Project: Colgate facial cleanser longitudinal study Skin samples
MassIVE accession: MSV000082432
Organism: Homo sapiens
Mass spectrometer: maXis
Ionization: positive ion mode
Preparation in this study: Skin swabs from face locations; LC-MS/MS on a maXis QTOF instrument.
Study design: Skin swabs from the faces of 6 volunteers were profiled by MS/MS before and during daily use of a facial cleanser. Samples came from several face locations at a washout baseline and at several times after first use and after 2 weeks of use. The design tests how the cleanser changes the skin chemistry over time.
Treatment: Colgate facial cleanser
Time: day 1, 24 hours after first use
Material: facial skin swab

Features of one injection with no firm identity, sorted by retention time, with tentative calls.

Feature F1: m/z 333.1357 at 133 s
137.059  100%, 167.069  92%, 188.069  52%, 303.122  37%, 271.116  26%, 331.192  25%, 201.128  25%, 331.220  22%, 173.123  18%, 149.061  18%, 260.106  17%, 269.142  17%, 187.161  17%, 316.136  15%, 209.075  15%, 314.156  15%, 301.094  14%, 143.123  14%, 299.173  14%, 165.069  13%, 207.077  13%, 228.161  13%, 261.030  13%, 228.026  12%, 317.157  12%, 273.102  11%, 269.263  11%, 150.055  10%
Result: Composition C18H21O6+; not identified further. A better scan would help confirm this.

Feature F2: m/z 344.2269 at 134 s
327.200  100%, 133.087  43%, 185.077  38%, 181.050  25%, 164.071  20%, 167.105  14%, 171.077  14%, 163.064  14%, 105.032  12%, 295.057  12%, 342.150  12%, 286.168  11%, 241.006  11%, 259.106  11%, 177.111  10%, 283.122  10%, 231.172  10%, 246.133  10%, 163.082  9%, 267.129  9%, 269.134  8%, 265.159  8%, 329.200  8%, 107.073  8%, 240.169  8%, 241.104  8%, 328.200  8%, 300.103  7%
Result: Best ion formula, uncertain: C14H34NO8+. A better scan would help confirm this.
Fragment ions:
- 327.200 C14H31O8+ loss of NH3
- 246.133 C11H20NO5+ loss of C3H14O3
- 177.111 C8H17O4+
- 167.105 C10H15O2+
- 164.071 C9H10NO2+
- 105.032 C7H5O+

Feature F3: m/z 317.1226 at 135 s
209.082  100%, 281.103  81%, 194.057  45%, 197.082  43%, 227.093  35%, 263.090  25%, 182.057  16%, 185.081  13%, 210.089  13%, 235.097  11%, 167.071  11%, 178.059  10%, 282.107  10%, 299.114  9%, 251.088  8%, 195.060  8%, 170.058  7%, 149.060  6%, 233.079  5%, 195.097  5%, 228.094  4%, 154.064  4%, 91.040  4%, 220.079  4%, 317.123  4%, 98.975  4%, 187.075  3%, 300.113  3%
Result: Likely formula C14H20O8 ([M+H]+, ion C14H21O8+).
Fragment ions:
- 317.123 precursor
- 299.114 C14H19O7+ loss of H2O
- 281.103 C14H17O6+ loss of 2 H2O
- 263.090 C14H15O5+ loss of 3 H2O
- 235.097 C13H15O4+ loss of CH6O4
- 233.079 C13H13O4+ loss of CH8O4
- 209.082 C11H13O4+
- 197.082 C10H13O4+
- 185.081 C9H13O4+
- 167.071 C9H11O3+
- 149.060 C9H9O2+

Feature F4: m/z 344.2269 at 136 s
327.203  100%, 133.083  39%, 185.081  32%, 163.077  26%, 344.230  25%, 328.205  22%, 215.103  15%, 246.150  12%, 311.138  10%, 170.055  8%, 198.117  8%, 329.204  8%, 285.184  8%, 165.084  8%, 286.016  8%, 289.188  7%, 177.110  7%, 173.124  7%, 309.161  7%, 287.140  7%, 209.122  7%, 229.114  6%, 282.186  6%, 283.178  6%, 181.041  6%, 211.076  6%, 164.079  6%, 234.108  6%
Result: [M+NH4]+ of C14H30O8; best candidate, uncertain: heptaethylene glycol, OCCOCCOCCOCCOCCOCCOCCO. A better scan would help confirm this.
Fragment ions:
- 344.230 precursor
- 327.203 C14H31O8+ loss of NH3
- 185.081 C9H13O4+
Chance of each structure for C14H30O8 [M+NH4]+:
- heptaethylene glycol, OCCOCCOCCOCCOCCOCCOCCO: 57%
- something else: 43%

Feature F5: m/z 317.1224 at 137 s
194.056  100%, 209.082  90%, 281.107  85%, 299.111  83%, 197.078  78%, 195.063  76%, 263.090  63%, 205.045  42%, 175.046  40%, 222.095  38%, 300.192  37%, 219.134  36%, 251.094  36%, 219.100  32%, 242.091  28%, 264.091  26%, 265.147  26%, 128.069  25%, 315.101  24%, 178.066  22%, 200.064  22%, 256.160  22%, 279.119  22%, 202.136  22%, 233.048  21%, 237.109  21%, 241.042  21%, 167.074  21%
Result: Best ion formula, uncertain: C14H21O8+. Much of the strong signal is not assigned to this ion.

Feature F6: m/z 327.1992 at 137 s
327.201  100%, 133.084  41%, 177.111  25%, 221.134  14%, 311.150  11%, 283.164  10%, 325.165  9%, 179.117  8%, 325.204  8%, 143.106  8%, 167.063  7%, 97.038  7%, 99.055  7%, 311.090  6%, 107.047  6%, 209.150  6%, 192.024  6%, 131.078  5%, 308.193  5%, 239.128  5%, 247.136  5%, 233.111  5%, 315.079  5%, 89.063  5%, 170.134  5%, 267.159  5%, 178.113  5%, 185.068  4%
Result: Best ion formula, uncertain: C14H31O8+.

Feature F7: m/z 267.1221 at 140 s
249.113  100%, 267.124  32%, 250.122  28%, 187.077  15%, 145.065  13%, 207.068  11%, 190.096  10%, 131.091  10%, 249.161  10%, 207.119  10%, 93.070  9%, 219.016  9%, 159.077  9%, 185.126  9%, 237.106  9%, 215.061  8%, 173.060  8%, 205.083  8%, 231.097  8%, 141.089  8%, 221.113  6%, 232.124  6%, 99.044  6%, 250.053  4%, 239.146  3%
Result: Likely formula C14H18O5 ([M+H]+, ion C14H19O5+).
Fragment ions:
- 267.124 precursor
- 249.113 C14H17O4+ loss of H2O
- 173.060 C11H9O2+ loss of C3H10O3
- 145.065 C10H9O+
- 99.044 C5H7O2+
- 93.070 C7H9+
Chance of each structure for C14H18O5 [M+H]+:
- Quadricinctone A, COc1cc(OC)c2c(c1C)C(C)(C(C)O)OC2=O: 12%
- Banksialactone D, COc1cc(OC)c2c(c1C)C(C)(O)C(C)OC2=O: 4%
- something else: 84%

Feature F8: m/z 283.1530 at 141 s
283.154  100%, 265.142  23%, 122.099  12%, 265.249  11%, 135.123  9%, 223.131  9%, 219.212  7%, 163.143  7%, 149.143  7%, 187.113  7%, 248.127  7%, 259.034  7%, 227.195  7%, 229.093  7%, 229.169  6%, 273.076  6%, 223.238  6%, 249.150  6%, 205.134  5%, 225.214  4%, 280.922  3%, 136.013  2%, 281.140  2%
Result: Best ion formula, uncertain: C15H23O5+.

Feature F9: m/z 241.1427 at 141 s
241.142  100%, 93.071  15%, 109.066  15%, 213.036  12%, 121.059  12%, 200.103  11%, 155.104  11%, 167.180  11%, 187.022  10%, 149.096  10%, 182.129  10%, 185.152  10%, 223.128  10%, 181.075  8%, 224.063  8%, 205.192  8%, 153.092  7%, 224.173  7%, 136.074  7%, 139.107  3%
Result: Fragments with one fitting formula: 109.066 C7H9O+, 93.071 C7H9+.

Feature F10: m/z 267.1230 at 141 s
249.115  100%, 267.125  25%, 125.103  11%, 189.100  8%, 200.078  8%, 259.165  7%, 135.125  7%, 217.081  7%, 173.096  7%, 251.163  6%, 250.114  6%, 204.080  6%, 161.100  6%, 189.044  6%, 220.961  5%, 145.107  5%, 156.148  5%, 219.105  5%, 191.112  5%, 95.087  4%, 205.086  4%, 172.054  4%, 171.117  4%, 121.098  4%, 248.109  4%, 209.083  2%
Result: Composition C14H19O5+; not identified further. A better scan would help confirm this.

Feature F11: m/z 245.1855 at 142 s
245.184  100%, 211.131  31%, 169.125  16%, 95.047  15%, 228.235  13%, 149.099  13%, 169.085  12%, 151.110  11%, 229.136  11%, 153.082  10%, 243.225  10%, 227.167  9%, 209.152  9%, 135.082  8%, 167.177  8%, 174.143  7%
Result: Composition C12H25N2O3+; not identified further. A better scan would help confirm this.

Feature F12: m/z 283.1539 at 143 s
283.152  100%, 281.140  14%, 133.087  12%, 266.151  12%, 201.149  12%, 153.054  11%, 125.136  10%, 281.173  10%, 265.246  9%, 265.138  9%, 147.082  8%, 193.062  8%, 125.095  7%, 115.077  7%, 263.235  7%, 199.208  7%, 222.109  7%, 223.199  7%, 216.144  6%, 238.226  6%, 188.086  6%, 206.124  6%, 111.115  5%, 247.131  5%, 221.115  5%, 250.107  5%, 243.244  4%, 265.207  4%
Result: Best ion formula, uncertain: C15H23O5+.

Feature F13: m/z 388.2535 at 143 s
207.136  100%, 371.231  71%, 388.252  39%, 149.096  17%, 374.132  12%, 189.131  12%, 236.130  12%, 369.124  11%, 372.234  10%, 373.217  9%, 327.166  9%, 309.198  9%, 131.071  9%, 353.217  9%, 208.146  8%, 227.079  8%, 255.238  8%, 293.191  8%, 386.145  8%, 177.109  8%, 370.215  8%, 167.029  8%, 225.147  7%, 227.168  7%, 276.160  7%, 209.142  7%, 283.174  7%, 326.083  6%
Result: Composition C16H38NO9+; not identified further. A better scan would help confirm this. Much of the strong signal is not assigned to this ion.

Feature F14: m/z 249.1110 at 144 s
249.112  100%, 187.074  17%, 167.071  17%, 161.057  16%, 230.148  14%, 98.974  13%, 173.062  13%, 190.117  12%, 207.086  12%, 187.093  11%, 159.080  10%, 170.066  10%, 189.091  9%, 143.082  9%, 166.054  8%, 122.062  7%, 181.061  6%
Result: Best ion formula, uncertain: C14H17O4+.

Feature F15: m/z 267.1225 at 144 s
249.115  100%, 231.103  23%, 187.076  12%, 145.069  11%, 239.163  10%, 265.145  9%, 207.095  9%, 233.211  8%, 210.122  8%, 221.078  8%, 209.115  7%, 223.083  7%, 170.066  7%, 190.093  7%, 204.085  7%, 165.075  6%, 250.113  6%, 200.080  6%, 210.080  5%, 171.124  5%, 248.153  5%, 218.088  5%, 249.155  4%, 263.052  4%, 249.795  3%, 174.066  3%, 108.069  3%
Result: Best ion formula, uncertain: C14H19O5+. A better scan would help confirm this.
